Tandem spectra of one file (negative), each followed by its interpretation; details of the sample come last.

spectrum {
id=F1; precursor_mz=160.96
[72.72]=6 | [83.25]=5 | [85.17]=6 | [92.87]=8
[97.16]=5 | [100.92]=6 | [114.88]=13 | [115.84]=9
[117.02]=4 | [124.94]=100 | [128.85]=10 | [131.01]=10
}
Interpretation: Best ion formula, uncertain: C6H3Cl2O-. This spectrum alone may not be enough to confirm it. Observed at 40.0 min. Collision energy 35.

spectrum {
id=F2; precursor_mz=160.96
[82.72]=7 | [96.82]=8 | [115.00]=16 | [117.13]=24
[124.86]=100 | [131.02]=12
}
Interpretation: Best ion formula, uncertain: C6H3Cl2O-. This spectrum alone may not be enough to confirm it. Observed at 40.3 min. Collision energy 35.

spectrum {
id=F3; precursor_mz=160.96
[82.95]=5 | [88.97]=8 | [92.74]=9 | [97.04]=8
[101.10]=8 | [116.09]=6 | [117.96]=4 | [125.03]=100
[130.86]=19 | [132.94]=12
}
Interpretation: Best ion formula, uncertain: C6H3Cl2O-. This spectrum alone may not be enough to confirm it. Observed at 40.6 min. Collision energy 35.

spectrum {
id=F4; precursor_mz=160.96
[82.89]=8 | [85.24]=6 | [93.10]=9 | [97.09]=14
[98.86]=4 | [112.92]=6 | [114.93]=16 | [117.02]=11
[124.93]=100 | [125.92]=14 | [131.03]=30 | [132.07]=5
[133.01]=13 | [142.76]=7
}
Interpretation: Best ion formula, uncertain: C6H3Cl2O-. This spectrum alone may not be enough to confirm it. Observed at 40.7 min. Collision energy 35.

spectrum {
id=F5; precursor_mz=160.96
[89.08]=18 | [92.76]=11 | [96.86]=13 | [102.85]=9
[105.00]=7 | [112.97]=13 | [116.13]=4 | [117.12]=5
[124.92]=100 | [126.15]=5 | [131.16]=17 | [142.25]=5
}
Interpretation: Best ion formula, uncertain: C6H3Cl2O-. This spectrum alone may not be enough to confirm it. Observed at 41.0 min. Collision energy 35.

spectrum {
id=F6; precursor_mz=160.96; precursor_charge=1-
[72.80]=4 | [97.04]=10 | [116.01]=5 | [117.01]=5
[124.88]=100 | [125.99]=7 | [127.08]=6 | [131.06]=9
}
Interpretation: Best ion formula, uncertain: C6H3Cl2O-. This spectrum alone may not be enough to confirm it. Observed at 41.3 min. Collision energy 35.

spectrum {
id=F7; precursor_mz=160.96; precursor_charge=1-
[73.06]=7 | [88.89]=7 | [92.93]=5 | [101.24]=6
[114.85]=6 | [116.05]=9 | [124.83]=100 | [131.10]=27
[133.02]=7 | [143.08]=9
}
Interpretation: Best ion formula, uncertain: C6H3Cl2O-. This spectrum alone may not be enough to confirm it. Observed at 41.5 min. Collision energy 35.

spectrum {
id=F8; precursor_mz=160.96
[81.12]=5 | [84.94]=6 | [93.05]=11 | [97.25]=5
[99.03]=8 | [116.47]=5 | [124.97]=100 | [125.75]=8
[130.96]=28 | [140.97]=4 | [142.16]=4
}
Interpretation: Best ion formula, uncertain: C6H3Cl2O-. This spectrum alone may not be enough to confirm it. Observed at 41.6 min. Collision energy 35.

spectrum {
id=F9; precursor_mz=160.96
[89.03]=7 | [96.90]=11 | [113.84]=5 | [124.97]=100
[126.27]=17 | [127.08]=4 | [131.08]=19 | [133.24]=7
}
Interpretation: Best ion formula, uncertain: C6H3Cl2O-. This spectrum alone may not be enough to confirm it. Observed at 41.6 min. Collision energy 35.

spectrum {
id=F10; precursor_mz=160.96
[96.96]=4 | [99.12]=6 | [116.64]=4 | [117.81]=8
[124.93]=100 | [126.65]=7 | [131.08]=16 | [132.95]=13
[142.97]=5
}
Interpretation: Best ion formula, uncertain: C6H3Cl2O-. This spectrum alone may not be enough to confirm it. Observed at 42.1 min. Collision energy 35.

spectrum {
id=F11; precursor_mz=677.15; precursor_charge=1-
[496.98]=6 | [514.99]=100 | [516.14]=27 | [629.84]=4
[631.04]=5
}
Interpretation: Best ion formula, uncertain: C34H29O15-. This spectrum alone may not be enough to confirm it. Observed at 42.1 min. Collision energy 35.

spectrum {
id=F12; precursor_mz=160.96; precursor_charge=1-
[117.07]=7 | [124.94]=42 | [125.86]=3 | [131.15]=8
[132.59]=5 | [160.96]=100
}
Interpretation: Best ion formula, uncertain: C6H3Cl2O-. This spectrum alone may not be enough to confirm it. Observed at 42.1 min. Collision energy 35.

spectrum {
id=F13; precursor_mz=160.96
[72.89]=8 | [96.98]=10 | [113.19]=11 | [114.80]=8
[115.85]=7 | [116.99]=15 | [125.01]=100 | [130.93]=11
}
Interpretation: Best ion formula, uncertain: C6H3Cl2O-. This spectrum alone may not be enough to confirm it. Observed at 42.2 min. Collision energy 35.

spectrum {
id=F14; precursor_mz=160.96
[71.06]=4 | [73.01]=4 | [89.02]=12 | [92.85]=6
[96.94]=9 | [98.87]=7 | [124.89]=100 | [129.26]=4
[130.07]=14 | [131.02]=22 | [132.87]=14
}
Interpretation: Best ion formula, uncertain: C6H3Cl2O-. This spectrum alone may not be enough to confirm it. Observed at 42.4 min. Collision energy 35.

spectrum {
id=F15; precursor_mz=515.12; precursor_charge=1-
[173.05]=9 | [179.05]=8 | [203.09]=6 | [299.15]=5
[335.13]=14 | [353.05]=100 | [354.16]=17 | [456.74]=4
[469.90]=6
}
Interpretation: Tentatively 3,4-di-O-caffeoylquinic acid, O=C(C=Cc1ccc(O)c(O)c1)OC1CC(O)(C(=O)O)CC(O)C1OC(=O)C=Cc1ccc(O)c(O)c1 (C25H24O12, [M-H]-). This spectrum alone may not be enough to confirm it. Observed at 42.7 min. Collision energy 35.
Ranked candidates for C25H24O12 [M-H]-: 3,4-di-O-caffeoylquinic acid, O=C(C=Cc1ccc(O)c(O)c1)OC1CC(O)(C(=O)O)CC(O)C1OC(=O)C=Cc1ccc(O)c(O)c1, p=54% | Isochlorogenic acid A, O=C(C=Cc1ccc(O)c(O)c1)OC1CC(O)(C(=O)O)CC(OC(=O)C=Cc2ccc(O)c(O)c2)C1O, p=4% | none of these, p=42%

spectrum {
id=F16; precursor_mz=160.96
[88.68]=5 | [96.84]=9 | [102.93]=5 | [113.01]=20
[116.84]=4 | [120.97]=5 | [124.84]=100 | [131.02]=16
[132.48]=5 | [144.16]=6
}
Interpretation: Best ion formula, uncertain: C6H3Cl2O-. This spectrum alone may not be enough to confirm it. Observed at 42.9 min. Collision energy 35.

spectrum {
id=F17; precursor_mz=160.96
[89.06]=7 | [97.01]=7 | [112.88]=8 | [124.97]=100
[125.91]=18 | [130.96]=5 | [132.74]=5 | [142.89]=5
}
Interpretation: Best ion formula, uncertain: C6H3Cl2O-. This spectrum alone may not be enough to confirm it. Observed at 43.1 min. Collision energy 35.

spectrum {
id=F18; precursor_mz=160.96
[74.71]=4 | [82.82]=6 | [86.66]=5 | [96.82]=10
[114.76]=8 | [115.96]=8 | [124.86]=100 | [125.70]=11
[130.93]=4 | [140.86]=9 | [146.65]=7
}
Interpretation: Best ion formula, uncertain: C6H3Cl2O-. This spectrum alone may not be enough to confirm it. Observed at 43.2 min. Collision energy 35.

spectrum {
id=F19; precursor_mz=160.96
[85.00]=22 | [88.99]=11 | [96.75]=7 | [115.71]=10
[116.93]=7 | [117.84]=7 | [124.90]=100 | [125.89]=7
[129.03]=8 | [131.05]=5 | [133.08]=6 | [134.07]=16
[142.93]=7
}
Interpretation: Best ion formula, uncertain: C6H3Cl2O-. This spectrum alone may not be enough to confirm it. Observed at 43.2 min. Collision energy 35.
